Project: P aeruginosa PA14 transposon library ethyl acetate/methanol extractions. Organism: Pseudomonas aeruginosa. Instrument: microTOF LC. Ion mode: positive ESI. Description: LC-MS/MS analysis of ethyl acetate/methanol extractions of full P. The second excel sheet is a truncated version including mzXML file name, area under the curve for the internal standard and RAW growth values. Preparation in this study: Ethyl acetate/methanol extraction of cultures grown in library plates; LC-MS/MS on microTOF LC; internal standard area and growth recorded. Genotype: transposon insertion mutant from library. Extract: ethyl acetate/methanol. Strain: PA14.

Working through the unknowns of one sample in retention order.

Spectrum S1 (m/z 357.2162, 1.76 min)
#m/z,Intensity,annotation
84.043,0.108,C4H6NO+
96.080,0.084,C6H10N+
126.050,0.076,
141.101,0.071,C7H13N2O+
147.075,0.510,C5H11N2O3+
165.106,0.067,
183.146,0.147,
185.095,0.067,C13H13O+ (C3H16N4O4 lost)
185.156,0.069,
211.144,0.078,C11H19N2O2+ (C5H10N2O3 lost)
225.132,0.073,
227.101,0.205,C10H15N2O4+ (C6H14N2O lost)
244.128,1.000,C10H18N3O4+ (C6H11NO lost)
245.140,0.127,
Result: Best ion formula, uncertain: C16H29N4O5+.
Possible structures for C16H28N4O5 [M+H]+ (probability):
  Ile-Pro-Gln, CCC(C)C(N)C(=O)N1CCCC1C(=O)NC(CCC(N)=O)C(=O)O (0.21)
  Leu-Pro-Gln, CC(C)CC(N)C(=O)N1CCCC1C(=O)NC(CCC(N)=O)C(=O)O (0.08)
  CCC(C)C(N)C(=O)N1CCCC1C(=O)NC(CC(N)=O)C(=O)OC (in silico) (0.03)
  none of these (0.68)

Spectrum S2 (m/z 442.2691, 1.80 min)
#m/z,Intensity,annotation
70.064,0.102,C4H8N+
86.101,0.053,
147.076,0.113,C5H11N2O3+
173.123,0.049,
185.165,0.051,C10H21N2O+
212.101,0.050,
213.085,0.291,
229.123,0.047,C15H17O2+
230.114,1.000,C9H16N3O4+
231.112,0.156,C13H15N2O2+
244.126,0.170,C5H18N5O6+ (C15H18 lost)
245.139,0.054,C12H21O5+ (C8H15N5O lost)
329.181,0.050,C14H25N4O5+ (C6H11NO lost)
408.250,0.039,
Result: C20H36N5O6+; most likely C20H35N5O6 as [M+H]+. No structure assigned.
Possible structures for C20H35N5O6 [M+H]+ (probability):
  CCC(C)C(N)C(=O)NC(C(=O)N1CCCC1C(=O)NC(CC(N)=O)C(=O)O)C(C)C (in silico) (0.06)
  CC(C)CC(N)C(=O)NC(C(=O)N1CCCC1C(=O)NC(CC(N)=O)C(=O)O)C(C)C (in silico) (0.04)
  none of these (0.90)

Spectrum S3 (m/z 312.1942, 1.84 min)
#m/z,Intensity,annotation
72.080,0.096,C4H10N+
85.028,0.071,C4H5O2+
86.095,0.105,C5H12N+
98.064,0.099,
116.069,0.117,C5H10NO2+ (C10H16N2O2 lost)
129.102,0.093,C6H13N2O+ (C9H13NO3 lost)
169.134,0.170,C9H17N2O+ (C6H9NO3 lost)
194.073,0.077,
195.087,0.096,
197.131,0.093,C10H17N2O2+ (C5H9NO2 lost)
201.124,0.108,C9H17N2O3+ (C6H9NO lost)
213.124,1.000,C10H17N2O3+ (C5H9NO lost)
264.151,0.080,
299.011,0.127,
Result: [M+H]+ of C15H25N3O4; probably Val-pro-pro, CC(C)C(N)C(=O)N1CCCC1C(=O)N1CCCC1C(=O)O or a near isomer.
Possible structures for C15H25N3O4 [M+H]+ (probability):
  Val-pro-pro, CC(C)C(N)C(=O)N1CCCC1C(=O)N1CCCC1C(=O)O (0.77)
  none of these (0.23)

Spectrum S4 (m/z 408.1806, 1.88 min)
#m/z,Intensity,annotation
116.073,0.091,
120.083,0.061,C8H10N+
136.076,0.231,C8H10NO+
137.072,0.081,C7H9N2O+
147.070,0.068,
197.131,0.078,
211.135,0.058,C12H19O3+ (C7H7N3O4 lost)
213.127,0.152,C15H17O+ (C4H9N3O6 lost)
223.070,0.066,C10H11N2O4+ (C9H15NO3 lost)
233.126,0.092,
245.113,1.000,C10H17N2O5+ (C9H9NO2 lost)
246.118,0.125,
281.018,0.060,
312.206,0.065,
Result: C19H26N3O7+; most likely C19H25N3O7 as [M+H]+. No structure assigned. A better scan would help confirm this.
Possible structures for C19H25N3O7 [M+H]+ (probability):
  Tyr-Pro-Glu, NC(Cc1ccc(O)cc1)C(=O)N1CCCC1C(=O)NC(CCC(=O)O)C(=O)O (0.22)
  COC(=O)CC(NC(=O)C1CCCN1C(=O)C(N)Cc1ccc(O)cc1)C(=O)O (in silico) (0.03)
  none of these (0.75)

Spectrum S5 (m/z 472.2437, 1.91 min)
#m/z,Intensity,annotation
70.066,0.153,C4H8N+
102.056,0.179,C4H8NO2+
180.111,0.309,
181.099,0.484,C9H13N2O2+
183.113,0.252,C9H15N2O2+
199.109,0.184,C9H15N2O3+
208.106,1.000,
209.094,0.618,C10H13N2O3+
210.089,0.146,
211.107,0.132,C10H15N2O3+
229.116,0.611,
355.161,0.495,C15H23N4O6+ (C5H11NO2 lost)
356.171,0.167,
454.230,0.542,C20H32N5O7+ (H2O lost)
Result: C20H34N5O8+; most likely C20H33N5O8 as [M+H]+. No structure assigned. A better scan would help confirm this.

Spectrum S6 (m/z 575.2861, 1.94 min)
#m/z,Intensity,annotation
120.080,0.359,C8H10N+
129.066,0.152,C5H9N2O2+
198.124,0.276,C9H16N3O2+
201.121,0.142,
217.133,1.000,C13H17N2O+
218.136,0.166,
226.113,0.215,C5H16N5O5+
234.103,0.161,C15H12N3+
244.129,0.186,C10H18N3O4+
245.127,0.577,
323.168,0.137,
331.157,0.440,
428.213,0.750,
429.205,0.237,
Result: Tentatively NC(=O)CCC(NC(=O)C1CCCN1C(=O)C1CCCN1C(=O)C(N)Cc1ccccc1)C(=O)NC(CO)C(=O)O or a related isomer (C27H38N6O8, [M+H]+). A better scan would help confirm this.
Possible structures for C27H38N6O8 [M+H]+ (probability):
  NC(=O)CCC(NC(=O)C1CCCN1C(=O)C1CCCN1C(=O)C(N)Cc1ccccc1)C(=O)NC(CO)C(=O)O (0.70)
  none of these (0.30)

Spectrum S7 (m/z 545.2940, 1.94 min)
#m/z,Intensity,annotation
70.065,0.168,C4H8N+
86.095,0.271,C5H12N+
147.077,0.183,C5H11N2O3+
150.060,0.115,
195.078,0.406,
215.140,0.622,C10H19N2O3+
230.112,1.000,
231.114,0.173,
244.128,0.241,
252.101,0.170,C16H14NO2+
298.172,0.150,C9H24N5O6+
299.183,0.123,
332.148,0.143,C13H22N3O7+
373.173,0.158,
Result: C23H41N6O9+; most likely C23H40N6O9 as [M+H]+. No structure assigned. Likely class: Carboxylic acids and derivatives. A better scan would help confirm this.
Possible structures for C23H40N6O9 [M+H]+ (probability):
  CC(C)C(NC(=O)C1CCCN1C(=O)C(NC(=O)C(CCC(N)=O)NC(=O)C(N)C(C)O)C(C)O)C(=O)O (in silico) (0.19)
  none of these (0.81)

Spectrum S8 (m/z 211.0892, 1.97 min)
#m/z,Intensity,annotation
95.064,0.021,
143.054,0.023,
166.064,0.027,
168.069,1.000,
169.067,0.144,
179.058,0.047,C12H7N2+ (CH4O lost)
182.085,0.039,
183.091,0.361,C12H11N2+ (CO lost)
184.097,0.027,
196.062,0.334,
197.070,0.145,C12H9N2O+ (CH2 lost)
211.086,0.746,C13H11N2O+ precursor
Result: Likely Pyocyanin, C[n+]1c2ccccc2nc2c([O-])cccc21 (C13H10N2O, [M+H]+).
Possible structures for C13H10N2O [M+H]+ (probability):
  Pyocyanin, C[n+]1c2ccccc2nc2c([O-])cccc21 (0.89)
  none of these (0.11)

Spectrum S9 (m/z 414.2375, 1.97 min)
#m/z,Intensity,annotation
70.064,0.119,C4H8N+
72.080,0.075,C4H10N+
116.073,0.146,
117.072,0.075,
130.049,0.069,
143.115,0.072,
147.076,0.170,C5H11N2O3+
171.150,0.128,C9H19N2O+
213.123,1.000,C10H17N2O3+
214.126,0.363,
227.102,0.074,C10H15N2O4+ (C8H17N3O2 lost)
229.150,0.115,
244.129,0.218,C10H18N3O4+ (C8H14N2O2 lost)
245.126,0.085,C9H17N4O4+ (C9H15NO2 lost)
Result: C18H32N5O6+; most likely C18H31N5O6 as [M+H]+. No structure assigned. A better scan would help confirm this.

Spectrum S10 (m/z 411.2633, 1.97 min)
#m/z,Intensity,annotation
70.066,0.038,
116.070,0.077,C5H10NO2+
153.102,0.021,
171.149,0.128,C9H19N2O+
213.123,1.000,C10H17N2O3+ (C10H18N2O2 lost)
214.127,0.123,
244.130,0.036,
Result: [M+H]+ of C20H34N4O5; probably CC(C)C(N)C(=O)NC(C(=O)N1CCCC1C(=O)N1CCCC1C(=O)O)C(C)C or a near isomer.
Possible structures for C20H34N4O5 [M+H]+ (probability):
  CC(C)C(N)C(=O)NC(C(=O)N1CCCC1C(=O)N1CCCC1C(=O)O)C(C)C (0.77)
  none of these (0.23)

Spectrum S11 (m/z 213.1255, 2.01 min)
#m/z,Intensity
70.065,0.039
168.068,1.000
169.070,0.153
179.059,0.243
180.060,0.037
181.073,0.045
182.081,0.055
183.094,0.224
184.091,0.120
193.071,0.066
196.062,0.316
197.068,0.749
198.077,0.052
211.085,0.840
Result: Best ion formula, uncertain: C10H17N2O3+. Possibly formed in the source. Some main peaks are unassigned, so the spectrum may be mixed.

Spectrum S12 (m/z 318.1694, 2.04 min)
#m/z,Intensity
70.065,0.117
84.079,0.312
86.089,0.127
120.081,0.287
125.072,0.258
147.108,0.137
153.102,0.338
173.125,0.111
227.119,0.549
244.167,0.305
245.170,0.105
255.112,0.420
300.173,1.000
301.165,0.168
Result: Best ion formula, uncertain: C18H24NO4+. A better scan would help confirm this. Some main peaks are unassigned, so the spectrum may be mixed.

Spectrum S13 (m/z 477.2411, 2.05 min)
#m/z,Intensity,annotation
139.093,0.093,
144.085,0.157,C7H14NS+
150.055,0.161,C8H8NO2+
151.061,0.469,
157.096,0.408,C7H13N2O2+
168.064,0.249,C8H10NO3+
183.147,0.131,
214.052,0.289,C9H12NO3S+
229.153,1.000,C11H21N2O3+
230.157,0.116,
249.092,0.208,
253.133,0.086,
283.117,0.079,
358.184,0.079,
Result: C20H37N4O7S+; most likely C20H36N4O7S as [M+H]+. No structure assigned. A better scan would help confirm this.
Possible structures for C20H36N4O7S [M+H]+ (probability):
  CCC(C)C(NC(=O)C1CCCN1C(=O)C(CCS(C)=O)NC(=O)C(N)C(C)O)C(=O)O (in silico) (0.07)
  CC(C)CC(NC(=O)C1CCCN1C(=O)C(CCS(C)=O)NC(=O)C(N)C(C)O)C(=O)O (in silico) (0.03)
  none of these (0.90)

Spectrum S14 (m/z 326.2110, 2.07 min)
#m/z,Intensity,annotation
70.066,0.144,C4H8N+
72.080,0.086,C4H10N+
81.044,0.046,C4H5N2+
86.095,0.153,C5H12N+
116.070,0.213,C5H10NO2+
173.045,0.056,
178.028,0.047,
183.151,0.143,C10H19N2O+ (C6H9NO3 lost)
185.163,0.160,C10H21N2O+ (C6H7NO3 lost)
190.026,0.106,
213.123,1.000,C10H17N2O3+ (C6H11NO lost)
214.123,0.193,C14H16NO+ (C2H12N2O3 lost)
215.134,0.105,
229.150,0.051,
Result: Tentatively Ile-Pro-Pro, CCC(C)C(N)C(=O)N1CCCC1C(=O)N1CCCC1C(=O)O or a related isomer (C16H27N3O4, [M+H]+).
Possible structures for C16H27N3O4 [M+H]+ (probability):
  Ile-Pro-Pro, CCC(C)C(N)C(=O)N1CCCC1C(=O)N1CCCC1C(=O)O (0.32)
  Leu-Pro-Pro, CC(C)CC(N)C(=O)N1CCCC1C(=O)N1CCCC1C(=O)O (0.26)
  none of these (0.42)

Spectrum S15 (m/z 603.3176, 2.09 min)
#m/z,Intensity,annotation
70.061,0.029,
136.082,0.050,
147.077,0.208,C5H11N2O3+
169.132,0.132,C9H17N2O+
197.128,0.204,C10H17N2O2+
227.104,0.066,
229.122,0.039,
233.128,0.131,C13H17N2O2+
244.130,1.000,C10H18N3O4+
245.135,0.116,
261.121,0.088,
360.191,0.046,
407.190,0.044,
504.245,0.097,C24H34N5O7+ (C5H9NO lost)
Result: [M+H]+ of C29H42N6O8; probably CC(C)C(N)C(=O)N1CCCC1C(=O)NC(Cc1ccc(O)cc1)C(=O)N1CCCC1C(=O)NC(CCC(N)=O)C(=O)O or a near isomer. Likely class: Polypeptides.
Possible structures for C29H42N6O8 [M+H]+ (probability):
  CC(C)C(N)C(=O)N1CCCC1C(=O)NC(Cc1ccc(O)cc1)C(=O)N1CCCC1C(=O)NC(CCC(N)=O)C(=O)O (0.76)
  none of these (0.24)
